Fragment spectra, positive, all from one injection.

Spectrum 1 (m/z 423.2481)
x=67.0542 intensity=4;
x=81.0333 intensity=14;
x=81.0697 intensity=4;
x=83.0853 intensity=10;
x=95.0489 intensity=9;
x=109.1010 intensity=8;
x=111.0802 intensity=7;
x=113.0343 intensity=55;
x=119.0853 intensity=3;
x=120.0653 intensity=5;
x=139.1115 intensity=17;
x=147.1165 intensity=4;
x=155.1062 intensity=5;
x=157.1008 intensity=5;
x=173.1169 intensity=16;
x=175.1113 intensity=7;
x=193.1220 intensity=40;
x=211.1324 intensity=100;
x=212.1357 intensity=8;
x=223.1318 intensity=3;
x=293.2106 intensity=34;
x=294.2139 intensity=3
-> Main product ions: 211.1324 C12H19O3+, 113.0343 C4H5N2O2+. Tentative composition C22H35N2O6+. (p = 0.60). Elutes at 303 s.

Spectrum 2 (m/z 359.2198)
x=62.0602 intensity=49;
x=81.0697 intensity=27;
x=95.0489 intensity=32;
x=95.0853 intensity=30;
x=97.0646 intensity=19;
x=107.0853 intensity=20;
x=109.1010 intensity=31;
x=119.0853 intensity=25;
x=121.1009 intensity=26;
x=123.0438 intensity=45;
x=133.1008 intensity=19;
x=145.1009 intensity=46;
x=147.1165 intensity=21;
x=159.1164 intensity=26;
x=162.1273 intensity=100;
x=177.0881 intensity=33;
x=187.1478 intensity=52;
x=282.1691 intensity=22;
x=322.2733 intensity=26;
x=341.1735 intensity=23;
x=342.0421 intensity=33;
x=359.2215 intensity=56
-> Fragments: 187.1478 C14H19+, 145.1009 C11H13+, 123.0438 C7H7O2+, 109.1010 C8H13+, 95.0853 C7H11+, 95.0489 C6H7O+. Tentative composition C22H31O4+. (p = 0.85). Elutes at 304 s.

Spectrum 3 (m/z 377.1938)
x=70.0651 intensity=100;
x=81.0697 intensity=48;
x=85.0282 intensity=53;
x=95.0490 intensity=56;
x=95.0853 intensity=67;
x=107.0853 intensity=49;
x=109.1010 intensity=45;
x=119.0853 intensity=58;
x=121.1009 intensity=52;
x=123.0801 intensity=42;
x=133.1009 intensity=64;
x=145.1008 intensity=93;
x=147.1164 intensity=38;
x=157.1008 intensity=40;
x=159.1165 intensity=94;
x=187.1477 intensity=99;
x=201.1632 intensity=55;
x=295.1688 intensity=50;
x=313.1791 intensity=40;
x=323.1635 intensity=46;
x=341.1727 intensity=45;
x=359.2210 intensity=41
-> Precursor loses 2 H2O to 341.1727, 3 H2O to 323.1635, CH2O2 + H2O to 313.1791, C6H8O6 to 201.1632. Low-mass fragments fit 159.1165 C12H15+, 145.1008 C11H13+, 119.0853 C9H11+, 107.0853 C8H11+, 95.0853 C7H11+, 95.0490 C6H7O+, 85.0282 C4H5O2+, 70.0651 C4H8N+. Elutes at 304 s.

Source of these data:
Organism or sample type: Alternaria
Acquired on: Q Exactive
This injection: material: fungal culture extract; method: C18 reverse phase, positive ESI, Q Exactive; extract: ethyl acetate; time: 3 weeks
Project: Chemical and Genetic Fungal Diversity
MassIVE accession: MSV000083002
